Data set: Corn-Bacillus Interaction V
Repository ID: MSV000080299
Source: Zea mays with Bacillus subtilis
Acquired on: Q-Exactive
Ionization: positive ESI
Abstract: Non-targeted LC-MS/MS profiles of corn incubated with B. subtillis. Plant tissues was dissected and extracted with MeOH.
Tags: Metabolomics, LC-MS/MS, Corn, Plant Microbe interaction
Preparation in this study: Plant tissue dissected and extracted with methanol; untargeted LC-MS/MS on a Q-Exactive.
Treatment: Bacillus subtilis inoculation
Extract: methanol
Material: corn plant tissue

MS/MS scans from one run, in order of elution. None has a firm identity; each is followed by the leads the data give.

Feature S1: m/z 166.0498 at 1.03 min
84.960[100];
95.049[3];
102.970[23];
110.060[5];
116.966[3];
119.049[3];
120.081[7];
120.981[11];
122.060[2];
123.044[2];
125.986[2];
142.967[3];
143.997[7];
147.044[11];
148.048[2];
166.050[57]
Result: Reads as calcium adduct ion (CaC2H12N3O3+). Estimated probability 0.59.

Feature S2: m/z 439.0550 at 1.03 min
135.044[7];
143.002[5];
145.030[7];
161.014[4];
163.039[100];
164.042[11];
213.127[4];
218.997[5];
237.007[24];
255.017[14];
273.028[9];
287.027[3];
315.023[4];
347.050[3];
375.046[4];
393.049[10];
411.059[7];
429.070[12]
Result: Reads as calcium adduct ion (CaC17H19O11+). Estimated probability 0.75.

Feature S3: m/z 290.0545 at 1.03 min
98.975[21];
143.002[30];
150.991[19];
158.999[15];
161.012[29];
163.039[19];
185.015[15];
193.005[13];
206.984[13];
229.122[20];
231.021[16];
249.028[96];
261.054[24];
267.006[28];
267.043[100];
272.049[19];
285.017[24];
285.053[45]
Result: Reads as calcium adduct ion (CaC10H15N2O4Na+). Estimated probability 0.55.

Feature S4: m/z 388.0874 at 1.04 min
89.060[4] (C4H9O2+);
103.075[9] (C5H11O2+);
133.086[3];
135.044[4] (C8H7O2+);
145.028[6] (C9H5O2+);
163.039[100] (C9H7O3+);
164.042[11];
209.138[14]
Result: Ion formula C15H18NO11+; adduct and structure open. This scan alone may not settle the call. Estimated probability 0.95.
Structure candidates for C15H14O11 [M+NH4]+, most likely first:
- 0.11 2-O-Caffeoylhydroxycitric acid, O=C(O)CC(O)(C(=O)O)C(OC(=O)C=Cc1ccc(O)c(O)c1)C(=O)O
- 0.89 none of these

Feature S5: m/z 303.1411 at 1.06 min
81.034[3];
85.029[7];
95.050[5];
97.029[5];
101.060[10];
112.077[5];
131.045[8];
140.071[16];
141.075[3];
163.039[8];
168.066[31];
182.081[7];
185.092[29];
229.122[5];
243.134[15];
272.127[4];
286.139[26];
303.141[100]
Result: Fragments with one fitting formula: 97.029 C5H5O2+, 95.050 C6H7O+, 85.029 C4H5O2+, 81.034 C5H5O+.

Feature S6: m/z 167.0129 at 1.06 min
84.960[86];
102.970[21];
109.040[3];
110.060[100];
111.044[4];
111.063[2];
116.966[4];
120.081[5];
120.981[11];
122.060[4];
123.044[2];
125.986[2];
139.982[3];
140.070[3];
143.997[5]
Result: Reads as calcium adduct ion (CaC5H7N2O2+). This scan alone may not settle the call. Estimated probability 0.76.

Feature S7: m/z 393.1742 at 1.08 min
85.029[1] (C4H5O2+);
117.037[1];
123.045[1];
130.051[1];
135.045[1];
141.055[4] (C7H9O3+);
145.030[1];
149.023[2] (C8H5O3+);
150.027[1];
162.022[2];
163.039[10] (C9H7O3+);
185.021[1];
231.011[8];
231.120[10] (C9H20NaO5+);
232.123[1];
245.095[2];
248.099[1];
393.173[100] (precursor)
Result: C15H30NaO10+; most likely C15H30O10 as [M+Na]+. No structure assigned. Class: Organooxygen compounds. This ion alone may not settle the call. Estimated probability 0.89.

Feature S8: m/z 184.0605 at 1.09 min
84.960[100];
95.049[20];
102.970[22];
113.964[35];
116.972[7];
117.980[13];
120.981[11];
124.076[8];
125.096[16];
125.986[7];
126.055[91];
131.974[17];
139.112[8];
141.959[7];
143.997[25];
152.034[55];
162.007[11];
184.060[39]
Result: C8H10NO4+; most likely C8H9NO4 as [M+H]+. No structure assigned. Much of the strong signal is not assigned to this ion.

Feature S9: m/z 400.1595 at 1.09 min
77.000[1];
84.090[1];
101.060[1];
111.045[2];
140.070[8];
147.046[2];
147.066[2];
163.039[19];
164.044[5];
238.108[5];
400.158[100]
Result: Losses from the precursor: C6H10O5 to 238.108. Fragments with one fitting formula: 111.045 C6H7O2+, 101.060 C5H9O2+.

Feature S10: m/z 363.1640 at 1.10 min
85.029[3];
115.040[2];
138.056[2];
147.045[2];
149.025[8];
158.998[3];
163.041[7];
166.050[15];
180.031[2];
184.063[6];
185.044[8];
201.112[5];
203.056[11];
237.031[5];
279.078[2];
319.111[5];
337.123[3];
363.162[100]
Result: Losses from the precursor: C6H10O5 to 201.112. Fragments with one fitting formula: 85.029 C4H5O2+.

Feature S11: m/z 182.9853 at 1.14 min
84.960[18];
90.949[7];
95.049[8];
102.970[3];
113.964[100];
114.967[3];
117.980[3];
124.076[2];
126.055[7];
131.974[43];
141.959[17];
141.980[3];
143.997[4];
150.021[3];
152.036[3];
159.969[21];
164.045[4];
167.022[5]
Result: Likely inorganic or metal-containing ion. Estimated probability 0.80.

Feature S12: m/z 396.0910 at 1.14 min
101.860[2];
140.069[2];
147.005[19] (C6H4NaO3+);
147.045[3];
163.041[4];
167.903[2];
185.043[14] (C6H10NaO5+);
234.037[19] (C9H9NNaO5+);
324.109[2];
352.099[2] (C14H19NNaO8+ loss of CO2);
396.090[100] (precursor)
Result: [M+Na]+ of C15H19NO10; probably DIMBOA + O-Hex, COc1ccc2c(c1)OC(OC1OC(CO)C(O)C(O)C1O)C(=O)N2O or a near isomer. Estimated probability 0.74.
Structure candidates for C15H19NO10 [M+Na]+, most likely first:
- 0.33 DIMBOA + O-Hex, COc1ccc2c(c1)OC(OC1OC(CO)C(O)C(O)C1O)C(=O)N2O
- 0.05 O=C1C(OC2OC(CO)C(O)C(O)C2O)Oc2cc(CO)ccc2N1O
- 0.03 COC(=O)CC(C=CC(=O)O)=C(C#N)OC1OC(CO)C(O)C(O)C1O
- 0.59 none of these

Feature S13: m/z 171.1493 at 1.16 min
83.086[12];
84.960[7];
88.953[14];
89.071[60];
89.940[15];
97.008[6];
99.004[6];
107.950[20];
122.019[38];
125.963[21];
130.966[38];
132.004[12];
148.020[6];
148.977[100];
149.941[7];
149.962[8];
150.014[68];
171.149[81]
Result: Best ion formula, uncertain: C9H19N2O+. This scan alone may not settle the call. Much of the strong signal is not assigned to this ion.

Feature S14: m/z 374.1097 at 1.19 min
91.054[3];
110.060[5] (C6H8NO+);
119.049[7] (C8H7O+);
147.044[100] (C9H7O2+);
148.048[12];
168.066[14] (C8H10NO3+);
194.045[6] (C9H8NO4+)
Result: [M+H]+ of C15H19NO10; a weak lead is DIMBOA + O-Hex, COc1ccc2c(c1)OC(OC1OC(CO)C(O)C(O)C1O)C(=O)N2O or something close to it. This scan alone may not settle the call. Estimated probability 0.54.
Structure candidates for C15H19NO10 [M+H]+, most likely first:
- 0.54 DIMBOA + O-Hex, COc1ccc2c(c1)OC(OC1OC(CO)C(O)C(O)C1O)C(=O)N2O
- 0.04 COc1ccc2c(c1)OC(O)C(=O)N2OC1OC(CO)C(O)C(O)C1O
- 0.03 COc1ccc2c(c1)ON(O)C(=O)C2OC1OC(CO)C(O)C(O)C1O
- 0.39 none of these

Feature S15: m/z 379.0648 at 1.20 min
119.050[2];
147.044[39] (C9H7O2+);
148.048[3];
169.029[15];
170.031[2];
215.019[3];
233.027[100] (C6H10NaO8+);
234.033[5];
351.041[2];
379.066[17] (precursor)
Result: [M+Na]+ of C15H16O10; best candidate, uncertain: Coumaroyl + C6H9O8, O=C(C=Cc1ccc(O)cc1)OC(C(=O)O)C(O)C(O)C(O)C(=O)O. Estimated probability 0.65.
Structure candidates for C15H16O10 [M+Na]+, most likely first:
- 0.65 Coumaroyl + C6H9O8, O=C(C=Cc1ccc(O)cc1)OC(C(=O)O)C(O)C(O)C(O)C(=O)O
- 0.35 none of these

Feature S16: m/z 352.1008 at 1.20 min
140.070[1];
185.042[3] (C6H10NaO5+);
190.047[23] (C8H9NNaO3+);
191.054[2];
192.066[1];
352.101[100] (precursor)
Result: C14H19NNaO8+; most likely C14H19NO8 as [M+Na]+. No structure assigned. Estimated probability 0.71.
Structure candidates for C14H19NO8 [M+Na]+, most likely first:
- 0.10 Lithospermoside, N#CC=C1C=CC(O)C(O)C1OC1OC(CO)C(O)C(O)C1O
- 0.90 none of these

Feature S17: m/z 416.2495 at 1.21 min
89.060[13] (C4H9O2+);
103.075[34] (C5H11O2+);
133.086[12];
147.103[4];
209.138[100] (C9H21O5+);
210.142[12];
416.249[21] (precursor)
Result: Best ion formula, uncertain: C17H38NO10+. This spectrum alone may not be enough to confirm it. Estimated probability 0.76.

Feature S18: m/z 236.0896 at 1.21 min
84.961[8];
89.108[4];
105.071[4];
121.066[8];
124.038[3];
147.044[69] (C9H7O2+ loss of CH8NNaO2);
148.048[17];
149.061[4];
163.041[11];
177.055[15] (C10H9O3+ loss of H6NNaO);
179.108[3];
183.913[3];
201.926[3];
203.941[4];
213.923[22];
218.079[15] (C10H13NNaO3+ loss of H2O);
218.121[11];
236.089[100] (precursor)
Result: Best ion formula, uncertain: C10H15NNaO4+. This ion alone may not settle the call. Estimated probability 0.68.

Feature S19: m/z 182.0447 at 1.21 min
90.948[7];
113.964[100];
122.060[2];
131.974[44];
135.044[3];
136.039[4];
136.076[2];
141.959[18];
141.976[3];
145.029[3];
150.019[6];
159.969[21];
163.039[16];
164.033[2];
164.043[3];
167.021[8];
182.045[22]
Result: Ion formula C8H8NO4+; adduct and structure open. This scan alone may not settle the call. Much of the strong signal is not assigned to this ion.

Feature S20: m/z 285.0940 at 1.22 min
87.056[11];
105.071[5];
109.102[4] (C8H13+);
123.043[14] (C7H7O2+);
137.097[11];
154.124[5];
164.109[4];
180.141[17];
185.042[56] (C6H10NaO5+);
188.108[6];
199.037[60];
206.117[40];
211.110[6];
224.129[32];
241.157[9];
242.141[5];
266.142[5];
285.094[100] (precursor)
Result: C11H18NaO7+; most likely C11H18O7 as [M+Na]+. No structure assigned. This scan alone may not settle the call. Estimated probability 0.82.

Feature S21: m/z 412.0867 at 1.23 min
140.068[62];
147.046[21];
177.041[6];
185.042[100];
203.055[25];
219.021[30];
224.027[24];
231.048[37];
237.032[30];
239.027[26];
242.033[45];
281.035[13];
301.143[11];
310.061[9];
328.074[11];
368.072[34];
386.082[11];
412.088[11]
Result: Unknown.

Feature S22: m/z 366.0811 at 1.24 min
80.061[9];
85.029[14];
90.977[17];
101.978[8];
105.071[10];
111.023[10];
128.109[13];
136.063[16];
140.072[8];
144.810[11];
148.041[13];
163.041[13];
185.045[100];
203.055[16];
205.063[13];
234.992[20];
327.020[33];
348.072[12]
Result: Losses from the precursor: H2O to 348.072. Fragments with one fitting formula: 140.072 C7H10NO2+, 85.029 C4H5O2+.

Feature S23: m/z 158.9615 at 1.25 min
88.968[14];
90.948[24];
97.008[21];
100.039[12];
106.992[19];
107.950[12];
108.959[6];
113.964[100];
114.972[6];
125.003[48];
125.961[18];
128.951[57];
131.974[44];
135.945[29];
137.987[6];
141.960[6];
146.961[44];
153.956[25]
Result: Likely inorganic or metal-containing ion. Estimated probability 0.80.

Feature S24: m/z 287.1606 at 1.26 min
87.055[19] (C3H7N2O+);
90.977[36];
109.101[20] (C8H13+);
137.096[22] (C9H13O+);
154.123[16] (C9H16NO+);
172.133[27] (C9H18NO2+);
180.138[42] (C11H18NO+);
184.135[9];
199.039[13];
206.118[83] (C12H16NO2+ loss of CH7NO3);
207.124[12];
210.115[9];
224.128[60] (C12H18NO3+ loss of CH5NO2);
225.134[14];
237.909[18];
241.155[21] (C12H21N2O3+ loss of CH2O2);
242.142[17];
287.160[100] (precursor)
Result: C13H23N2O5+; most likely C13H22N2O5 as [M+H]+. No structure assigned. This scan alone may not settle the call. Estimated probability 0.70.

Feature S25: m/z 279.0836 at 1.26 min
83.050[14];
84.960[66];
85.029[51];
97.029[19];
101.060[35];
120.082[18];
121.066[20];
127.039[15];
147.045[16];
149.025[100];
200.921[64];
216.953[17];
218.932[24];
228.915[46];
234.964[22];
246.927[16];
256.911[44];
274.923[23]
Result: Fragments with one fitting formula: 121.066 C8H9O+, 101.060 C5H9O2+, 97.029 C5H5O2+, 85.029 C4H5O2+, 83.050 C5H7O+.
